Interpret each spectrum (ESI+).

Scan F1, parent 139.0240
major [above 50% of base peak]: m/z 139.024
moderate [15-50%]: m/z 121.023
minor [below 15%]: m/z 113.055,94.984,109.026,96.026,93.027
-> Tentative composition C4H3N4O2+. A better scan would help confirm this. Elutes at 208 s.

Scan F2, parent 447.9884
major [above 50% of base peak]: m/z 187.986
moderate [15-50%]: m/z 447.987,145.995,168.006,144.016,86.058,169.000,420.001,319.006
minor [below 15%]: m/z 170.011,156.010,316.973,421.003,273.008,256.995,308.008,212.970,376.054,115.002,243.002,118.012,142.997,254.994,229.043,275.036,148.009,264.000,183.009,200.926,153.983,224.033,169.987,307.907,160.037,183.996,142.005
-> Low-mass fragments fit 142.997 C5H3O5+, 115.002 C4H3O4+. Elutes at 209 s.

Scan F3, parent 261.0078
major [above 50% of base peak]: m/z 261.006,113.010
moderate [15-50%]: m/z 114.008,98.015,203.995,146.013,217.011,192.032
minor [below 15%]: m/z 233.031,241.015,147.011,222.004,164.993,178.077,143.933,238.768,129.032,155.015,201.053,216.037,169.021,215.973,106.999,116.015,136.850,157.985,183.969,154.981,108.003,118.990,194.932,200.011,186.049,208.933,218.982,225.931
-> Not annotated. Elutes at 210 s.

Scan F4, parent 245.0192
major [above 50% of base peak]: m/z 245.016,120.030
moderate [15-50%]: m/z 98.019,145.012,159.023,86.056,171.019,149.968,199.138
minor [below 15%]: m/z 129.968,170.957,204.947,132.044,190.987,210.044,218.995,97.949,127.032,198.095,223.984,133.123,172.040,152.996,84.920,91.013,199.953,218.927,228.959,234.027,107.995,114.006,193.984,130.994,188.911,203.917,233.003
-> Mass differences fit 3 H2O to 190.987, C2H2O3 to 171.019. Elutes at 211 s.

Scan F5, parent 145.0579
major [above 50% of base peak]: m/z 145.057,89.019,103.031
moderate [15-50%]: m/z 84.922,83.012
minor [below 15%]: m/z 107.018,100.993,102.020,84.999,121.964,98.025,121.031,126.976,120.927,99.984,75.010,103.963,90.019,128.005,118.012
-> Unassigned. Elutes at 212 s.

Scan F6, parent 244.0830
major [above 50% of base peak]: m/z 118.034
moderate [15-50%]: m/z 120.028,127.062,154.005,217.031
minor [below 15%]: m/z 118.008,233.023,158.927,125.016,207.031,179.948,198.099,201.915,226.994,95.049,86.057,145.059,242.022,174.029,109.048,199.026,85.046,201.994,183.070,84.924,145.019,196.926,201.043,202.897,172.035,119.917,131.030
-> Low-mass fragments fit 109.048 C3H9O4+. Elutes at 213 s.

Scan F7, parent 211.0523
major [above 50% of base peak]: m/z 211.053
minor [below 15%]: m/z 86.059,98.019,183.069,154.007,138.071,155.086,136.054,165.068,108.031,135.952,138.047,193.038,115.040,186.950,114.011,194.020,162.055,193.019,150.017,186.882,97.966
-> Low-mass fragments fit 86.059 C4H8NO+. Elutes at 223 s.

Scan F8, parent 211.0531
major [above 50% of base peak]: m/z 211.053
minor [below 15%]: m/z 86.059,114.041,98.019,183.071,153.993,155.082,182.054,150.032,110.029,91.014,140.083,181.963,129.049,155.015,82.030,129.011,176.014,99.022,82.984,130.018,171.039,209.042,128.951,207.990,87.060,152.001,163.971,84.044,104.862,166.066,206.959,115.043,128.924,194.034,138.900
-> Mass differences fit H2O + NH3 to 176.014. Low-mass fragments fit 86.059 C4H8NO+, 82.030 C4H4NO+. Candidate ion formulas, none certain: C9H11N2O2S+, score 0.46. Elutes at 225 s.

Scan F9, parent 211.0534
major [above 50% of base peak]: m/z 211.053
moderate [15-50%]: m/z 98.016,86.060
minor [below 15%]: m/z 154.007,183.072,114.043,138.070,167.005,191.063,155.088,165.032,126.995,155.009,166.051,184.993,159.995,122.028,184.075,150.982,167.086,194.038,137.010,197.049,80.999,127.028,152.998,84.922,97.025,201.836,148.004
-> Low-mass fragments fit 86.060 C4H8NO+. Candidate ion formulas, none certain: C9H11N2O2S+, score 0.24. Elutes at 227 s.

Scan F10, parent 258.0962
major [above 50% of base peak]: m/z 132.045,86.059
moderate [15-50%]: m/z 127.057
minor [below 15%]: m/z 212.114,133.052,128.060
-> Low-mass fragments fit 86.059 C4H8NO+. Candidate ion formulas, none certain: C15H16NOS+, score 0.49. Elutes at 229 s.

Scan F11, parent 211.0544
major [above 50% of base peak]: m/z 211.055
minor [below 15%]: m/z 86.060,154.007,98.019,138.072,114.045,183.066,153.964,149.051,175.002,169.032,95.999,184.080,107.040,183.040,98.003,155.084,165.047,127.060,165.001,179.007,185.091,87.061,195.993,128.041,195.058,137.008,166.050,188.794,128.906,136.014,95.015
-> Mass differences fit CH2O2 to 165.047. Candidate ion formulas, none certain: C9H11N2O2S+, score 0.71. If right, neutral C9H10N2O2S, [M+H]+. If C9H11N2O2S+: assigned ions: 169.032 C8H9O2S+, 86.060 C4H8NO+. Elutes at 231 s.

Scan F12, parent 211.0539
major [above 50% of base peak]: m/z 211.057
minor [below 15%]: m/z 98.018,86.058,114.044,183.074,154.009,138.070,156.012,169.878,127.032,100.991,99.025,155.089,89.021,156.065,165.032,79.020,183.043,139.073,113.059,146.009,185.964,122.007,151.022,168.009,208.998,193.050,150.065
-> Low-mass fragments fit 86.058 C4H8NO+. Candidate ion formulas, none certain: C9H11N2O2S+, score 0.44. Elutes at 232 s.

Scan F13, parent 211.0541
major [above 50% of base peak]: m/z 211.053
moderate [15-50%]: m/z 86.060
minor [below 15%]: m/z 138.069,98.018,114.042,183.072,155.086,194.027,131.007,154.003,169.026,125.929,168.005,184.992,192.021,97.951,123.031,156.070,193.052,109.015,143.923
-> Mass differences fit NH3 to 194.027. Candidate ion formulas, none certain: C9H11N2O2S+, score 0.81. If right, neutral C9H10N2O2S, [M+H]+. If C9H11N2O2S+: main product ions: 194.027 C9H8NO2S+, 86.060 C4H8NO+. Elutes at 233 s.

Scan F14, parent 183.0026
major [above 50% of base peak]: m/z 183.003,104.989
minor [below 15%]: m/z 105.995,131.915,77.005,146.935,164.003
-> Reads as inorganic or metal-containing ion. A better scan would help confirm this. Elutes at 233 s.

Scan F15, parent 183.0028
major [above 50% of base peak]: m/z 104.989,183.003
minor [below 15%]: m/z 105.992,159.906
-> Reads as inorganic or metal-containing ion. A better scan would help confirm this. Elutes at 234 s.

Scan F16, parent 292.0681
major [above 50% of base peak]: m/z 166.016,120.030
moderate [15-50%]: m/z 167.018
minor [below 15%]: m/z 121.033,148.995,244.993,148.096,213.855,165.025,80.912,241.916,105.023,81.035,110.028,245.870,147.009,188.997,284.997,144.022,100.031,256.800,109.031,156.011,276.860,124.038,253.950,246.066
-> Low-mass fragments fit 148.096 C6H14NO3+, 81.035 C5H5O+. Elutes at 234 s.

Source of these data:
Study organism: Escherichia coli
Instrument: maXis 4G
Sample metadata: material: culture supernatant; extract: solid-phase extraction, methanol eluate; medium: tryptic soy broth
Study: AMG Bloom Attack
Keywords: bacteria, cultures, bloom
